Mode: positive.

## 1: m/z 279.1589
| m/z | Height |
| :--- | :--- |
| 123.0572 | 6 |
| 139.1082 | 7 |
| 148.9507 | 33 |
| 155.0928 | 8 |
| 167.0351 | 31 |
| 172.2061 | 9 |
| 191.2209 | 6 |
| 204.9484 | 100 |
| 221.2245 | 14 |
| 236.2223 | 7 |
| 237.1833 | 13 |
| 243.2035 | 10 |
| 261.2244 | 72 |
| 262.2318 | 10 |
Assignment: Ion formula C16H23O4+; adduct and structure open. This scan alone may not settle the call. Some main peaks are unassigned, so the spectrum may be mixed. RT = 5176 s

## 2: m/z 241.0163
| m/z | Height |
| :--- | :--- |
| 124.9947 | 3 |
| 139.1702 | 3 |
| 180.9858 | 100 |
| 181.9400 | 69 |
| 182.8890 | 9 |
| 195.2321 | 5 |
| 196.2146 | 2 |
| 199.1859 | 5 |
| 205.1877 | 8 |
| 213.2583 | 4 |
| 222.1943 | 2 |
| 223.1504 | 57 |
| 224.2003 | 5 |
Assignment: Reads as inorganic or metal-containing ion. This scan alone may not settle the call. RT = 5177 s

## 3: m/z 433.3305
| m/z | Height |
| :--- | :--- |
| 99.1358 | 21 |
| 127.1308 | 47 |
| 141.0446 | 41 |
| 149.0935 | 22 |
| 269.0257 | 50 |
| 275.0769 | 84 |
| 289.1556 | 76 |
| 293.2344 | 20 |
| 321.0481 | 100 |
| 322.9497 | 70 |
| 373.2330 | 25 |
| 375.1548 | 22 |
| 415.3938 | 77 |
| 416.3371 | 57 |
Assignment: Best ion formula, uncertain: C27H45O4+. This scan alone may not settle the call. Some main peaks are unassigned, so the spectrum may be mixed. RT = 5182 s

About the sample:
Sample origin: Homo sapiens
Acquired on: LTQ Orbitrap Velos
Treatment: MERS-CoV expressing RFP infection
Material: Calu-3 2B4 cells
Method: lipidomics, positive mode
Time: 7 hours
Study: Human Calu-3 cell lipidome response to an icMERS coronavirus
